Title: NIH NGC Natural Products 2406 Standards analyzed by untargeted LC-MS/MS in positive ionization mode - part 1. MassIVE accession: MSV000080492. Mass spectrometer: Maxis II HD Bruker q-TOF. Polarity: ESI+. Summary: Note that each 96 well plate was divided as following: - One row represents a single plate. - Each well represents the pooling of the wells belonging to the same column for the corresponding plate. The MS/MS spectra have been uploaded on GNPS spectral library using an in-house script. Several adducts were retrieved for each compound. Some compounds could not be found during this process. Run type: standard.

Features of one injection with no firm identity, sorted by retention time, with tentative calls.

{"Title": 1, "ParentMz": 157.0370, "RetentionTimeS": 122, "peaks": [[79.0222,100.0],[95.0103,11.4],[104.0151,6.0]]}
Tentative composition C4H13O2S2+. This scan alone may not settle the call. Confidence 0.64.
Peak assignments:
- 79.0222 C2H7OS+ (C2H6OS lost)

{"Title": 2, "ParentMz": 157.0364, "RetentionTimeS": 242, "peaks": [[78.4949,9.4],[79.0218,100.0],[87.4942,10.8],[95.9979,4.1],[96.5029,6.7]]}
Tentative composition C4H13O2S2+. This scan alone may not settle the call. Confidence 0.87.
Peak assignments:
- 79.0218 C2H7OS+ (C2H6OS lost)

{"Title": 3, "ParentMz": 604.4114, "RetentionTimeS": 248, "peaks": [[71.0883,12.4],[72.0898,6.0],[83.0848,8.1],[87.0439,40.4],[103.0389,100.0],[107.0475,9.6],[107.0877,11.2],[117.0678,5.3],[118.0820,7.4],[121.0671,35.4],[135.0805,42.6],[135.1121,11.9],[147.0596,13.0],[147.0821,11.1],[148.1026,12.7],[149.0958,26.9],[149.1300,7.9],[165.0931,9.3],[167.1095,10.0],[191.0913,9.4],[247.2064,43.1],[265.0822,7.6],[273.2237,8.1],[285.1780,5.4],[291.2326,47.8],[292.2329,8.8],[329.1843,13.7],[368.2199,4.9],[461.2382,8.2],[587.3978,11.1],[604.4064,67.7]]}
Tentative composition C31H58NO10+. This scan alone may not settle the call. Confidence 0.77.
Chance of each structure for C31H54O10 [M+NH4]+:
- CCCCCCCCCc1ccc(OCCOCCOCCOCCOCCOCCOCCOCC(=O)O)cc1, p=10%
- other, p=90%
Peak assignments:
- 604.4064 C31H58NO10+ (precursor)
- 461.2382 C22H37O10+
- 291.2326 C19H31O2+
- 273.2237 C19H29O+
- 247.2064 C17H27O+
- 191.0913 C8H15O5+
- 149.0958 C10H13O+
- 147.0821 C10H11O+
- 135.0805 C9H11O+
- 107.0475 C7H7O+
- 103.0389 C4H7O3+
- 87.0439 C4H7O2+
- 83.0848 C6H11+

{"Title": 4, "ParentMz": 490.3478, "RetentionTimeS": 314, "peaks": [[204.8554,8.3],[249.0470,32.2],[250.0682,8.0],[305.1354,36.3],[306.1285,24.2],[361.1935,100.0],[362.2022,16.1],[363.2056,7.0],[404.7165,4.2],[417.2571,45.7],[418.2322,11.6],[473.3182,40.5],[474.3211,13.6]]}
Tentative composition C29H49NO3P+. Class: Benzene and substituted derivatives. This scan alone may not settle the call. Confidence 0.73.
Peak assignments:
- 473.3182 C29H46O3P+ (NH3 lost)
- 417.2571 C25H38O3P+ (C4H11N lost)
- 361.1935 C21H30O3P+
- 306.1285 C16H21NO3P+

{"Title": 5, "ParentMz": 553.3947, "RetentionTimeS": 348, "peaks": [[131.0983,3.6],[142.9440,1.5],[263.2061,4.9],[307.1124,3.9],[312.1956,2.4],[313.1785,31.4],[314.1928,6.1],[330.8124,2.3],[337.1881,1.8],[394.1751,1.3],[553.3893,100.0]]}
Tentative composition C30H58NaO5S+. Confidence 0.67.
Chance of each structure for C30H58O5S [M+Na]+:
- Didodecyl 3,3'-sulphinylbispropionate, CCCCCCCCCCCCOC(=O)CC[S+]([O-])CCC(=O)OCCCCCCCCCCCC, p=35%
- other, p=65%
Peak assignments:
- 553.3893 C30H58NaO5S+ (precursor)
- 313.1785 C15H30NaO3S+
- 263.2061 C14H31O2S+

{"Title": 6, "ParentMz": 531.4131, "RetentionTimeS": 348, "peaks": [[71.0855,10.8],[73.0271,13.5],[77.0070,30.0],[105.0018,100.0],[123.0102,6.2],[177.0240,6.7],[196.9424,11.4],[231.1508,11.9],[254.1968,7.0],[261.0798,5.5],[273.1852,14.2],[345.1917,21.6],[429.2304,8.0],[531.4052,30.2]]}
Tentative composition C30H59O5S+. Confidence 0.51.
Chance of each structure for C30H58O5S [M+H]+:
- Didodecyl 3,3'-sulphinylbispropionate, CCCCCCCCCCCCOC(=O)CC[S+]([O-])CCC(=O)OCCCCCCCCCCCC, p=30%
- CCCCCCCCCCCCOC(=O)CCSCC(O)C(=O)OCCCCCCCCCCCC, p=3%
- other, p=67%
Peak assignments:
- 531.4052 C30H59O5S+ (precursor)
- 123.0102 C3H7O3S+
- 105.0018 C3H5O2S+
- 77.0070 C2H5OS+
- 73.0271 C3H5O2+
- 71.0855 C5H11+

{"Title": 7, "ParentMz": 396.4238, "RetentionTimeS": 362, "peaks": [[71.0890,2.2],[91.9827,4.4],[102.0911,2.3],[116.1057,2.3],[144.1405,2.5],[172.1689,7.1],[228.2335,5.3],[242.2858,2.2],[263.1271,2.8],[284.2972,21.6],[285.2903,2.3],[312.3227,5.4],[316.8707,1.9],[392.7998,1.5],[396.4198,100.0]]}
[M+H]+ of C26H53NO; a weak lead is N-octyloctadecanamide, CCCCCCCCCCCCCCCCCC(=O)NCCCCCCCC or something close to it. Confidence 0.50.
Chance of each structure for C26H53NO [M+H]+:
- N-octyloctadecanamide, CCCCCCCCCCCCCCCCCC(=O)NCCCCCCCC, p=35%
- 16-methyl-N-octylheptadecanamide, CCCCCCCCNC(=O)CCCCCCCCCCCCCCC(C)C, p=4%
- other, p=61%
Peak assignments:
- 396.4198 C26H54NO+ (precursor)
- 312.3227 C20H42NO+ (C6H12 lost)
- 284.2972 C18H38NO+
- 242.2858 C16H36N+
- 228.2335 C14H30NO+
- 172.1689 C10H22NO+
- 116.1057 C6H14NO+
- 102.0911 C5H12NO+

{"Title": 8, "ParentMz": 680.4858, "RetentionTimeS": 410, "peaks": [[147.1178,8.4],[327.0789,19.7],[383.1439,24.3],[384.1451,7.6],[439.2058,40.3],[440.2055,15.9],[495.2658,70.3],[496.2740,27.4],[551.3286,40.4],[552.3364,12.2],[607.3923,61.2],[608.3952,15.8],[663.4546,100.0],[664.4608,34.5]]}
[M+NH4]+ of C42H63O4P, probably Tris(2,4-di-tert-butylphenyl)phosphate, CC(C)(C)c1ccc(OP(=O)(Oc2ccc(C(C)(C)C)cc2C(C)(C)C)Oc2ccc(C(C)(C)C)cc2C(C)(C)C)c(C(C)(C)C)c1. Confidence 0.84.
Chance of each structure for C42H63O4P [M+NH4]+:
- Tris(2,4-di-tert-butylphenyl)phosphate, CC(C)(C)c1ccc(OP(=O)(Oc2ccc(C(C)(C)C)cc2C(C)(C)C)Oc2ccc(C(C)(C)C)cc2C(C)(C)C)c(C(C)(C)C)c1, p=84%
- other, p=16%
Peak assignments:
- 663.4546 C42H64O4P+ (NH3 lost)
- 607.3923 C38H56O4P+ (C4H11N lost)
- 551.3286 C34H48O4P+
- 495.2658 C30H40O4P+
- 439.2058 C26H32O4P+
- 383.1439 C22H24O4P+
- 147.1178 C11H15+

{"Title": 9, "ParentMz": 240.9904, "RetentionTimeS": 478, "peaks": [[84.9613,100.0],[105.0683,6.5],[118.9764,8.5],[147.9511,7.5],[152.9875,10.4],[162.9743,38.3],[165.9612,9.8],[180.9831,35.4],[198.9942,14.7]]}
Likely inorganic or metal-containing ion. Confidence 0.80.
